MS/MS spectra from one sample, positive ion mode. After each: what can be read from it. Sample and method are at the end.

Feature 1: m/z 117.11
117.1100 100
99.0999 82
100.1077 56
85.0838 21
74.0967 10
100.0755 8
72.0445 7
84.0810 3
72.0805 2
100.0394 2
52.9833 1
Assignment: Tentative composition C6H14NO+. The selected precursor is its M+1 isotope peak. Retention 8.5 min.

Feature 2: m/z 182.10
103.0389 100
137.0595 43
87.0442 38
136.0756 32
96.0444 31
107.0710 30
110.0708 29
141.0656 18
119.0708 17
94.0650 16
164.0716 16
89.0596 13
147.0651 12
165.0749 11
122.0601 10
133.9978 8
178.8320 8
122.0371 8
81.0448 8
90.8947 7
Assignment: Low-mass fragments fit 94.0650 C6H8N+. Retention 8.5 min.

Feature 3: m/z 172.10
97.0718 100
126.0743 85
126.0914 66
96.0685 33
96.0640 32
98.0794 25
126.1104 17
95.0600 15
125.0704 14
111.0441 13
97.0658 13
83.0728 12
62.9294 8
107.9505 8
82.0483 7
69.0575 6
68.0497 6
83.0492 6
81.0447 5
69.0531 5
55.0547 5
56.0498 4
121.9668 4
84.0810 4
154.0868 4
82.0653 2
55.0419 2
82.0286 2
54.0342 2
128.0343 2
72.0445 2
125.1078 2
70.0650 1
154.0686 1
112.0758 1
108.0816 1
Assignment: No annotation. Retention 8.5 min.

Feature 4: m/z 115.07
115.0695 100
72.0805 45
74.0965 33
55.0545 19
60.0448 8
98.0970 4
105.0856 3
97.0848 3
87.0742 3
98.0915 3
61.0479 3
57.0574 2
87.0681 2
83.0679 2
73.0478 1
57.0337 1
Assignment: Unknown. Retention 8.5 min.

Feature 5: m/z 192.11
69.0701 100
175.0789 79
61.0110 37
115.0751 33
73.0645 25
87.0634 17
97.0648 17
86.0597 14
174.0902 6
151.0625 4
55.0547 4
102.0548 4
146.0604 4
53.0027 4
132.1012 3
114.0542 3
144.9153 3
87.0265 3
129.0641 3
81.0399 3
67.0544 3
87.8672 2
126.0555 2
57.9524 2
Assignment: Low-mass fragments fit 115.0751 C6H11O2+, 97.0648 C6H9O+, 86.0597 C4H8NO+, 73.0645 C4H9O+, 69.0701 C5H9+. Retention 8.5 min.

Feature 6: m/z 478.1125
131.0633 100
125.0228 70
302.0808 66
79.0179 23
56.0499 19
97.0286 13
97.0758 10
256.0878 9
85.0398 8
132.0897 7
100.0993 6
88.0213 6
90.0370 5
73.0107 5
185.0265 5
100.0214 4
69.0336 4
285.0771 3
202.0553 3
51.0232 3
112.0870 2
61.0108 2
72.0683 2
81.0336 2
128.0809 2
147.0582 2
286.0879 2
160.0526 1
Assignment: Low-mass fragments fit 97.0758 C5H9N2+, 97.0286 C5H5O2+, 85.0398 C3H5N2O+, 79.0179 C5H3O+, 56.0499 C3H6N+. Retention 8.5 min.

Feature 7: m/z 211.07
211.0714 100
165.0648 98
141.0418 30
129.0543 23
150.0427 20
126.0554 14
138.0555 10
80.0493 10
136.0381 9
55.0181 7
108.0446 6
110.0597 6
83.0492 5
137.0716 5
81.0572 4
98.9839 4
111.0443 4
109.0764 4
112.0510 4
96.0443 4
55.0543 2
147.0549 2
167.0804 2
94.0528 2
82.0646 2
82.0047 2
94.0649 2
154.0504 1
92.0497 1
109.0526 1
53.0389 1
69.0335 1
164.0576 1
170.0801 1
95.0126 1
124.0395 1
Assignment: Low-mass fragments fit 138.0555 C7H8NO2+, 129.0543 C6H9O3+, 126.0554 C6H8NO2+, 110.0597 C6H8NO+, 108.0446 C6H6NO+, 83.0492 C5H7O+, 80.0493 C5H6N+, 55.0181 C3H3O+. Retention 8.5 min.

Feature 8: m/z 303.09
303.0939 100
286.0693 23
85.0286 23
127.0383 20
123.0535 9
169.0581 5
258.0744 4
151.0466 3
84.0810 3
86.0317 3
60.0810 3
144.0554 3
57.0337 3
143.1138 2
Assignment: Low-mass fragments fit 144.0554 C8H6N3+, 85.0286 C4H5O2+, 84.0810 C5H10N+, 60.0810 C3H10N+, 57.0337 C3H5O+. Retention 8.5 min.

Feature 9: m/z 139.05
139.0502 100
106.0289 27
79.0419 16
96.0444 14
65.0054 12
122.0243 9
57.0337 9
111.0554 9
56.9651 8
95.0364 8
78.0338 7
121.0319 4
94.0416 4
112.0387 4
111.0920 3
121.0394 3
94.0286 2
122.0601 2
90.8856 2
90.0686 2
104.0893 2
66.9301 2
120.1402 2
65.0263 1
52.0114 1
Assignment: Low-mass fragments fit 111.0554 C5H7N2O+, 96.0444 C5H6NO+, 94.0286 C5H4NO+, 78.0338 C5H4N+, 57.0337 C3H5O+. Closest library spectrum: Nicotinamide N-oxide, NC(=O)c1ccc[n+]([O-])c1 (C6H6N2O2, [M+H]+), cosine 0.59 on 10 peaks; too weak to name it. Retention 8.5 min.

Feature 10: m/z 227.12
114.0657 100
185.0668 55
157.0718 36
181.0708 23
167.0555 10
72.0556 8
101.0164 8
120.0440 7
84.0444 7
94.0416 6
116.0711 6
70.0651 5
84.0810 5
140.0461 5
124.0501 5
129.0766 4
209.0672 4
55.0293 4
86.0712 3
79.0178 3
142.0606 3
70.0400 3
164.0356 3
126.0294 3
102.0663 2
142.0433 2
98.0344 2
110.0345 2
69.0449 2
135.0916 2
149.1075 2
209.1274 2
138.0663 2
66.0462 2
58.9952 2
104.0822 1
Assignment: Possibly a dimer of the ion at 114.0657. Low-mass fragments fit 84.0810 C5H10N+, 84.0444 C4H6NO+, 70.0651 C4H8N+. Retention 8.5 min.

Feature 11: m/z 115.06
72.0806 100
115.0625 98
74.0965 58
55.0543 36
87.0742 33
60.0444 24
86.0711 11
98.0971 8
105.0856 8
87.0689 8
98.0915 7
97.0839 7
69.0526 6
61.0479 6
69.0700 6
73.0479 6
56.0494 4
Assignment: Low-mass fragments fit 60.0444 C2H6NO+. Retention 8.5 min.

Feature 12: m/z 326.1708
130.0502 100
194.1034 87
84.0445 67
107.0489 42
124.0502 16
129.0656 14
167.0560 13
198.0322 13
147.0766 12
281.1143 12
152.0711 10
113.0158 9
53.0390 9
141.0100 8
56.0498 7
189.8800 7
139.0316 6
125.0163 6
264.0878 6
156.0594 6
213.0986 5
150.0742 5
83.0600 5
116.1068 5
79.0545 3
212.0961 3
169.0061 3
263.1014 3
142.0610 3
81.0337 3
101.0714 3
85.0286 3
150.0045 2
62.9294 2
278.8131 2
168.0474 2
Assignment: Low-mass fragments fit 152.0711 C8H10NO2+, 147.0766 C5H11N2O3+, 130.0502 C5H8NO3+, 129.0656 C5H9N2O2+, 124.0502 C5H6N3O+, 107.0489 C7H7O+, 84.0445 C4H6NO+, 83.0600 C4H7N2+, 56.0498 C3H6N+, 53.0390 C4H5+. Retention 8.5 min.

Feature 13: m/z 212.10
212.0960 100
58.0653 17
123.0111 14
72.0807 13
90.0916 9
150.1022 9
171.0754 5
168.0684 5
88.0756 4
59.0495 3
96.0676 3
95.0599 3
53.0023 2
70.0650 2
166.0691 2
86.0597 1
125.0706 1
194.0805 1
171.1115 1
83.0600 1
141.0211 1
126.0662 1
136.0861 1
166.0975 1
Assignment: Low-mass fragments fit 90.0916 C4H12NO+, 88.0756 C4H10NO+, 86.0597 C4H8NO+, 72.0807 C4H10N+, 70.0650 C4H8N+, 59.0495 C3H7O+, 58.0653 C3H8N+. Retention 8.5 min.

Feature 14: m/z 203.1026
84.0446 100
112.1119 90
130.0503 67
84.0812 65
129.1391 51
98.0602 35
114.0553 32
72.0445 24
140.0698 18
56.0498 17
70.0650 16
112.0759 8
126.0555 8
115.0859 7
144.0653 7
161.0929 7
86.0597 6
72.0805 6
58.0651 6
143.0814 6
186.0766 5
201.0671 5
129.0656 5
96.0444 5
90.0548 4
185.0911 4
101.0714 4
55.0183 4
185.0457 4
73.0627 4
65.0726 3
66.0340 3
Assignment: Low-mass fragments fit 144.0653 C6H10NO3+, 143.0814 C6H11N2O2+, 130.0503 C5H8NO3+, 126.0555 C6H8NO2+, 114.0553 C5H8NO2+, 112.0759 C6H10NO+, 98.0602 C5H8NO+, 86.0597 C4H8NO+, 84.0812 C5H10N+, 84.0446 C4H6NO+, 72.0805 C4H10N+, 72.0445 C3H6NO+, 70.0650 C4H8N+, 58.0651 C3H8N+, 56.0498 C3H6N+. Retention 8.6 min.

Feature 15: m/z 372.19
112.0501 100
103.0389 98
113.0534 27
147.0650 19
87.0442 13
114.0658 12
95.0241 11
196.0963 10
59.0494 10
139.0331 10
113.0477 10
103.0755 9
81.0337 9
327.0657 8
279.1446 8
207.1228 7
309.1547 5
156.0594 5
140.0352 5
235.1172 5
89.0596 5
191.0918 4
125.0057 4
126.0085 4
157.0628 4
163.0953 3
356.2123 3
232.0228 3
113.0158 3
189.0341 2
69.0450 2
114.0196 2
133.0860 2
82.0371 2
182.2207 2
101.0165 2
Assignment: Low-mass fragments fit 147.0650 C6H11O4+, 114.0658 C4H8N3O+, 112.0501 C4H6N3O+, 103.0755 C5H11O2+, 103.0389 C4H7O3+, 95.0241 C4H3N2O+, 87.0442 C4H7O2+, 81.0337 C5H5O+, 59.0494 C3H7O+. Retention 8.6 min.

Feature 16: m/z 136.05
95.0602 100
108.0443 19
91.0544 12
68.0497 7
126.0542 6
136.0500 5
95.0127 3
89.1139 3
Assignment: Low-mass fragments fit 108.0443 C6H6NO+, 68.0497 C4H6N+. Retention 8.6 min.

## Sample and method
Organism: Homo sapiens
Instrument: Q Exactive
This injection: smoking: NonSmoker; extract: chloroform/methanol/water (1:3:1); material: urine; clinical group: resistant hypertension patients; method: pHILIC, Q Exactive, positive mode MS/MS
Project: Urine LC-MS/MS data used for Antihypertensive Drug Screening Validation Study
